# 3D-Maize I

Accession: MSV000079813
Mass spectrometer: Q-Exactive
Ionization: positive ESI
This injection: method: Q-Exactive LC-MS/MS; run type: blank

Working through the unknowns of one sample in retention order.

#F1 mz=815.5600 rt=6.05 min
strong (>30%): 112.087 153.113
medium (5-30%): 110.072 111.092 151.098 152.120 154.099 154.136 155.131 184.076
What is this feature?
Fragments with one fitting formula: 112.087 C5H10N3+, 111.092 C6H11N2+, 110.072 C5H8N3+. Possible markers: 110.072 (histidine immonium). No confident formula. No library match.

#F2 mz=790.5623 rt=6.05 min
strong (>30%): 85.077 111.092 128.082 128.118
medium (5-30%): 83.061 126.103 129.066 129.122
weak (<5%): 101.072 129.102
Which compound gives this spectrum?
Tentative composition C42H81NO10P+. This scan alone may not settle the call.

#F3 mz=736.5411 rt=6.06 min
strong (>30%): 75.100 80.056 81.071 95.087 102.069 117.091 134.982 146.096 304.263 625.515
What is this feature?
Fragments with one fitting formula: 117.091 C6H13O2+. No confident formula. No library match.

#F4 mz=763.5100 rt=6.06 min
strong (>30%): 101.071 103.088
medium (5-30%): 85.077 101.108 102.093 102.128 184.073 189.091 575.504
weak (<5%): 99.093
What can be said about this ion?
Fragments with one fitting formula: 102.128 C6H16N+, 101.108 C5H13N2+, 101.071 C4H9N2O+, 85.077 C4H9N2+. No confident formula. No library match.

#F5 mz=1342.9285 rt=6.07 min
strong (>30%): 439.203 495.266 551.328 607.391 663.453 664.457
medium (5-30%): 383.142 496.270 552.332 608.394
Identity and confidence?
Tentative composition C84H130NO8P2+. Another ion of the same compound would help confirm this. Some main peaks are unassigned, so the spectrum may be mixed.

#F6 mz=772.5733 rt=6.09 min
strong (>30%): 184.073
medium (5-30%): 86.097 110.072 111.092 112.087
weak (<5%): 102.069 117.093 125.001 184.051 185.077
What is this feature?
Fragments with one fitting formula: 112.087 C5H10N3+, 111.092 C6H11N2+, 110.072 C5H8N3+, 86.097 C5H12N+. No confident formula. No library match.

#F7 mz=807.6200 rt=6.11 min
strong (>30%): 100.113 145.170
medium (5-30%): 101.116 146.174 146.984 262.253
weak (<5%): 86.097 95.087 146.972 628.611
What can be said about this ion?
Fragments with one fitting formula: 145.170 C8H21N2+, 100.113 C6H14N+. No confident formula. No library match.

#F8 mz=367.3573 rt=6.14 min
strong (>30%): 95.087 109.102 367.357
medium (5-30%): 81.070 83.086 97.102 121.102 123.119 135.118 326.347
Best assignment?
The ion is C24H47O2+. This scan alone may not settle the call.
Peaks: 367.357 C24H47O2+ (precursor) | 135.118 C10H15+ | 121.102 C9H13+ | 109.102 C8H13+ | 97.102 C7H13+ | 83.086 C6H11+ | 81.070 C6H9+

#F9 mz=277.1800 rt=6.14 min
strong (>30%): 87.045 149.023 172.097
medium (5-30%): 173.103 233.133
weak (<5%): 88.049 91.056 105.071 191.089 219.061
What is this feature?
The ion is C17H25O3+.
Peaks: 149.023 C8H5O3+ | 87.045 C4H7O2+
Possible structures for C17H24O3 [M+H]+ (probability): cyclandelate, CC1CC(OC(=O)C(O)c2ccccc2)CC(C)(C)C1 0.38 | none of these 0.62

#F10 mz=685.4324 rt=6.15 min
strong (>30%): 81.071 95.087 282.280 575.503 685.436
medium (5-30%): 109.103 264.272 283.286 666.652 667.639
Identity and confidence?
Tentative composition C42H63NaO4P+. Another ion of the same compound would help confirm this. Some main peaks are unassigned, so the spectrum may be mixed.

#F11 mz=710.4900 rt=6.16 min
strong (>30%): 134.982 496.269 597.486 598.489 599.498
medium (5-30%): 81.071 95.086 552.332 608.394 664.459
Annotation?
Fragments with one fitting formula: 95.086 C7H11+, 81.071 C6H9+. No confident formula. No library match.

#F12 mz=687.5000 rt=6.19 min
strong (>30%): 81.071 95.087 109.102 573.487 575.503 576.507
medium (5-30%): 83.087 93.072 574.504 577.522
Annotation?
Fragments with one fitting formula: 109.102 C8H13+, 81.071 C6H9+. No confident formula. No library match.

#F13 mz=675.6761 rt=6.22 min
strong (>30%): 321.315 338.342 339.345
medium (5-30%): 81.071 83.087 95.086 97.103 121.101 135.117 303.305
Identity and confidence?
Tentative composition C44H87N2O2+.

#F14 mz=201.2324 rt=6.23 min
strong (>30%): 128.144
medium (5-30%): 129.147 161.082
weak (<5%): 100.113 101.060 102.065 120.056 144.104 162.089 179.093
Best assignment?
Ion C12H29N2+, likely [M+H]+ of C12H28N2; structure open.
Peaks: 128.144 C8H18N+
Possible structures for C12H28N2 [M+H]+ (probability): N,N,N',N'-tetraethylbutane-1,4-diamine, CCN(CC)CCCCN(CC)CC 0.25 | none of these 0.75

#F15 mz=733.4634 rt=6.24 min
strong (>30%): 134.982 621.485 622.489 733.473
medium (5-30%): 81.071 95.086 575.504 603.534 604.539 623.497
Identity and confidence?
Fragments with one fitting formula: 95.086 C7H11+, 81.071 C6H9+. No confident formula. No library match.

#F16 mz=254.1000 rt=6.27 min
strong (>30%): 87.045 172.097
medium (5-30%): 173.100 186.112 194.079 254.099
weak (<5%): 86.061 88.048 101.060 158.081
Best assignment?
Tentatively 2-[acetyl(2-acetyloxyethyl)amino]ethyl acetate, CC(=O)OCCN(CCOC(C)=O)C(C)=O (C10H17NO5, [M+Na]+).
Peaks: 254.099 C10H17NNaO5+ (precursor) | 194.079 C8H13NNaO3+ | 186.112 C9H16NO3+ | 172.097 C8H14NO3+ | 101.060 C5H9O2+ | 87.045 C4H7O2+
Possible structures for C10H17NO5 [M+Na]+ (probability): 2-[acetyl(2-acetyloxyethyl)amino]ethyl acetate, CC(=O)OCCN(CCOC(C)=O)C(C)=O 0.65 | none of these 0.35

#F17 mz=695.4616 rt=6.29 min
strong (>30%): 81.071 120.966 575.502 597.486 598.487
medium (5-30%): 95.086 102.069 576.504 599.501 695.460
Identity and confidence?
Ion C37H69NaO8P+, likely [M+Na]+ of C37H69O8P; structure open.

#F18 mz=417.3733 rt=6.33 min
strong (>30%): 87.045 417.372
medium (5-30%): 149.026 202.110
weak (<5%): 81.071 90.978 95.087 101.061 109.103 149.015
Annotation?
Fragments with one fitting formula: 95.087 C7H11+, 87.045 C4H7O2+. No confident formula. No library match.

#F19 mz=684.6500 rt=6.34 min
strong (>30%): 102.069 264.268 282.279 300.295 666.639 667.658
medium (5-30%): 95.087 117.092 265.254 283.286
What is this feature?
Likely the lipid Cer 42:0;O4 (C42H85NO5, [M+H]+).

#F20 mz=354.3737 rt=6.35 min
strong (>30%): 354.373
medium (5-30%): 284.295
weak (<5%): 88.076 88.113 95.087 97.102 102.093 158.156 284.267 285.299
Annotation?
Tentative composition C23H48NO+. This scan alone may not settle the call.
Peaks: 354.373 C23H48NO+ (precursor) | 284.295 C18H38NO+ | 97.102 C7H13+ | 95.087 C7H11+ | 88.113 C5H14N+ | 88.076 C4H10NO+

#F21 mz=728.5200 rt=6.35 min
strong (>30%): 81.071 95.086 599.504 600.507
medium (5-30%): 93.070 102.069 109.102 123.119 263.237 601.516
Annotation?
Likely CCCCCC=CCC=CCCCCCCCC(=O)OCC(COP(=O)(O)OC)OC(=O)CCCCCCCC=CCC=CCCCCC or a close isomer (C40H71O8P, [M+NH4]+).
Peaks: 599.504 C39H67O4+ | 263.237 C18H31O+ | 109.102 C8H13+ | 95.086 C7H11+ | 93.070 C7H9+ | 81.071 C6H9+
Possible structures for C40H71O8P [M+NH4]+ (probability): CCCCCC=CCC=CCCCCCCCC(=O)OCC(COP(=O)(O)OC)OC(=O)CCCCCCCC=CCC=CCCCCC 0.71 | CCC=CCC=CCC=CCCCCCCCCCC(=O)OC(COC(=O)CCCCCCCC=CCCCCCC)COP(=O)(O)OC 0.03 | none of these 0.26

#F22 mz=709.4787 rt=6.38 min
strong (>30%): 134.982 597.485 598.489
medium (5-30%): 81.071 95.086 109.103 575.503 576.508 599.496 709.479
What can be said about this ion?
[M+Na]+ of C38H71O8P; a weak lead is CCCCCC=CCC=CCCCCCCCCCC(=O)OC(COC(=O)CCCCCCCCCCCCC)COP(=O)(O)OC or something close to it. Likely class: Glycerophospholipids.
Peaks: 709.479 C38H71NaO8P+ (precursor) | 575.503 C35H68NaO4+ | 134.982 CH5NaO4P+ | 95.086 C7H11+ | 81.071 C6H9+
Possible structures for C38H71O8P [M+Na]+ (probability): CCCCCC=CCC=CCCCCCCCC(=O)OC(COC(=O)CCCCCCCCCCCCCCC)COP(=O)(O)OC 0.21 | CCCC=CCC=CCCCCCCCC(=O)OC(COC(=O)CCCCCCCCCCCCCCCCC)COP(=O)(O)OC 0.04 | CCCCCC=CCC=CCCCCCCCCCC(=O)OC(COC(=O)CCCCCCCCCCCCC)COP(=O)(O)OC 0.03 | CCCCCCC=CCC=CCCCCCCCC(=O)OC(COC(=O)CCCCCCCCCCCCCC)COP(=O)(O)OC 0.03 | none of these 0.69

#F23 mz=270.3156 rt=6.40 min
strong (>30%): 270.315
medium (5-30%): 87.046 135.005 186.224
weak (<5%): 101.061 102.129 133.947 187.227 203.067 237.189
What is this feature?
The ion is C18H40N+.

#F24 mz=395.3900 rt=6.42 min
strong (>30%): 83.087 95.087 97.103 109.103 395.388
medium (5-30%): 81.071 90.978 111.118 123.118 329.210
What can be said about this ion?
No confident formula. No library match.

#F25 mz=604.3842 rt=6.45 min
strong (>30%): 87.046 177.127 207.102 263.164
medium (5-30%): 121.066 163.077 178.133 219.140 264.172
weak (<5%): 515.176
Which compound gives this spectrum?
Tentative composition C34H54NO8+. Another ion of the same compound would help confirm this.
Peaks: 219.140 C14H19O2+ | 207.102 C12H15O3+ | 177.127 C12H17O+

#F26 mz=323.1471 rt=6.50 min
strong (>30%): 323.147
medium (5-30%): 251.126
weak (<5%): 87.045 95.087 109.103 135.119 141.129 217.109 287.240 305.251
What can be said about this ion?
Tentative composition C15H24NaO6+. This scan alone may not settle the call.
Peaks: 323.147 C15H24NaO6+ (precursor) | 251.126 C12H20NaO4+ | 217.109 C10H17O5+ | 141.129 C9H17O+ | 95.087 C7H11+ | 87.045 C4H7O2+

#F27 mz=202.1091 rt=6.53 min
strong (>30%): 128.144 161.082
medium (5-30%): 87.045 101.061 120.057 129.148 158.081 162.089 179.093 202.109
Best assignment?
The ion is C10H12N5+. This scan alone may not settle the call. Some main peaks are unassigned, so the spectrum may be mixed.

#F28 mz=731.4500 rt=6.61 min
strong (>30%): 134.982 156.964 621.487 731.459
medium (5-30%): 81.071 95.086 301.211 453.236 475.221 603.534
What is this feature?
Fragments with one fitting formula: 95.086 C7H11+. No confident formula. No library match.

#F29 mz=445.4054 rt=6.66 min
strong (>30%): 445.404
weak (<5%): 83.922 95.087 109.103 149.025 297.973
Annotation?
Tentative composition C30H53O2+. This scan alone may not settle the call.

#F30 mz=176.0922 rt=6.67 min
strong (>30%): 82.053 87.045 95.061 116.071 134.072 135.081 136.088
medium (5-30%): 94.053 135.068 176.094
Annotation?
Ion C7H14NO4+, likely [M+H]+ of C7H13NO4; structure open. Some main peaks are unassigned, so the spectrum may be mixed.

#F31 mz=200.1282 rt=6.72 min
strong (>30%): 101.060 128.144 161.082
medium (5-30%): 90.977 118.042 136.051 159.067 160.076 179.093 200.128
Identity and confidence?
Tentative composition C10H18NO3+.
Peaks: 200.128 C10H18NO3+ (precursor) | 128.144 C8H18N+ | 101.060 C5H9O2+

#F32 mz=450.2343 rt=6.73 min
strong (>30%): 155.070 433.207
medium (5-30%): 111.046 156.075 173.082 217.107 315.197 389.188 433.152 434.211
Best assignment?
Tentative composition C20H36NO10+. Another ion of the same compound would help confirm this.
Peaks: 433.207 C20H33O10+ | 217.107 C10H17O5+ | 173.082 C8H13O4+ | 155.070 C8H11O3+

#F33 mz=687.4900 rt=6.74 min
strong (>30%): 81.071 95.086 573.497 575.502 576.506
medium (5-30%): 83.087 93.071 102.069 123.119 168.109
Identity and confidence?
Fragments with one fitting formula: 95.086 C7H11+, 93.071 C7H9+. No confident formula. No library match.

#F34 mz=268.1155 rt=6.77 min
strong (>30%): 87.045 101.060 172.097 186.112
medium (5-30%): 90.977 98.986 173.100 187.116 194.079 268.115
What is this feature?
Ion C11H19NNaO5+, likely [M+Na]+ of C11H19NO5; structure open. Likely class: Carboxylic acids and derivatives. Another ion of the same compound would help confirm this.
Peaks: 268.115 C11H19NNaO5+ (precursor) | 194.079 C8H13NNaO3+ | 186.112 C9H16NO3+ | 172.097 C8H14NO3+ | 101.060 C5H9O2+ | 87.045 C4H7O2+
